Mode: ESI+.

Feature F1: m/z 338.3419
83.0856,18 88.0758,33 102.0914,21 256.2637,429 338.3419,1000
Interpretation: [M+H]+ of C22H43NO; probably N-cyclohexylhexadecanamide, CCCCCCCCCCCCCCCC(=O)NC1CCCCC1 or a near isomer. Class: Fatty Acyls.
Chance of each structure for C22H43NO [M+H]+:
N-cyclohexylhexadecanamide, CCCCCCCCCCCCCCCC(=O)NC1CCCCC1 75%
none of these 25%
Peak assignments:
83.0856 C6H11+
88.0758 C4H10NO+
102.0914 C5H12NO+
256.2637 C16H34NO+ loss of C6H10
338.3419 precursor

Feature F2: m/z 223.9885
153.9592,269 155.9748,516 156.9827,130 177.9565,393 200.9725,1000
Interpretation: Likely inorganic or metal-containing ion.

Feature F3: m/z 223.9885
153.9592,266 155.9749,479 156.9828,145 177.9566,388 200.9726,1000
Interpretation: Likely inorganic or metal-containing ion.

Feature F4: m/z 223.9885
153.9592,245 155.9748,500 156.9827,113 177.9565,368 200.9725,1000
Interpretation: Likely inorganic or metal-containing ion.

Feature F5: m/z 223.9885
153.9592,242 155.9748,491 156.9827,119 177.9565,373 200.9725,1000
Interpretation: Likely inorganic or metal-containing ion.

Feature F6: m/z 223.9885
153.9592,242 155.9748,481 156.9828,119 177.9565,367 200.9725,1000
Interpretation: Likely inorganic or metal-containing ion.

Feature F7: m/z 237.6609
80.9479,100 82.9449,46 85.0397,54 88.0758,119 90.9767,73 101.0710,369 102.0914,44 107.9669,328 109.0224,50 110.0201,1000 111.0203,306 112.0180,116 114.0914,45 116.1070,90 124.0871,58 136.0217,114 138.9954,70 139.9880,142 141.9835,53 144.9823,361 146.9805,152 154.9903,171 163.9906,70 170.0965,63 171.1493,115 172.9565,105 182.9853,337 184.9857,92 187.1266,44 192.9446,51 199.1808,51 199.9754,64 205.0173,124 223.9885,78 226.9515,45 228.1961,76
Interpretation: No annotation.

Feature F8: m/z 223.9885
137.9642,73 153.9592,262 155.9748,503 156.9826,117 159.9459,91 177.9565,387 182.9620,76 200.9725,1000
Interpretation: Likely inorganic or metal-containing ion.

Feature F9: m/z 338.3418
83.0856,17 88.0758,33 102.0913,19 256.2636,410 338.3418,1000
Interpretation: [M+H]+ of C22H43NO; probably N-cyclohexylhexadecanamide, CCCCCCCCCCCCCCCC(=O)NC1CCCCC1 or a near isomer. Class: Fatty Acyls.
Chance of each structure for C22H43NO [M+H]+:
N-cyclohexylhexadecanamide, CCCCCCCCCCCCCCCC(=O)NC1CCCCC1 75%
none of these 25%
Peak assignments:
83.0856 C6H11+
88.0758 C4H10NO+
102.0913 C5H12NO+
256.2636 C16H34NO+ loss of C6H10
338.3418 precursor

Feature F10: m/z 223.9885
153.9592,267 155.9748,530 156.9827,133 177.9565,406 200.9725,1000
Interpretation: Likely inorganic or metal-containing ion.

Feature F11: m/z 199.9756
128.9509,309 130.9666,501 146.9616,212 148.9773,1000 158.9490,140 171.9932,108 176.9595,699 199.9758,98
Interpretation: Likely inorganic or metal-containing ion.

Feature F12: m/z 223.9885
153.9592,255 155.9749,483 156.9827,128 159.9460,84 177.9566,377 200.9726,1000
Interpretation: Likely inorganic or metal-containing ion.

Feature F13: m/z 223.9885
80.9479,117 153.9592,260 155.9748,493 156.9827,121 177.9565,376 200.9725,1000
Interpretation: Likely inorganic or metal-containing ion.

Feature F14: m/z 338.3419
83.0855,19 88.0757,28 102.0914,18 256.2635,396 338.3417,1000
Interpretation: [M+H]+ of C22H43NO; probably N-cyclohexylhexadecanamide, CCCCCCCCCCCCCCCC(=O)NC1CCCCC1 or a near isomer. Class: Fatty Acyls.
Chance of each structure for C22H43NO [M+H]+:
N-cyclohexylhexadecanamide, CCCCCCCCCCCCCCCC(=O)NC1CCCCC1 75%
none of these 25%
Peak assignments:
83.0855 C6H11+
88.0757 C4H10NO+
102.0914 C5H12NO+
256.2635 C16H34NO+ loss of C6H10
338.3417 precursor

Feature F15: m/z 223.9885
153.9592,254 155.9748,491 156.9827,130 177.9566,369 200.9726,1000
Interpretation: Likely inorganic or metal-containing ion.

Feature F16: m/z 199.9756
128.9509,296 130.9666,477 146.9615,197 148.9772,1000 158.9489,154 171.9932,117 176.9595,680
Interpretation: Likely inorganic or metal-containing ion.
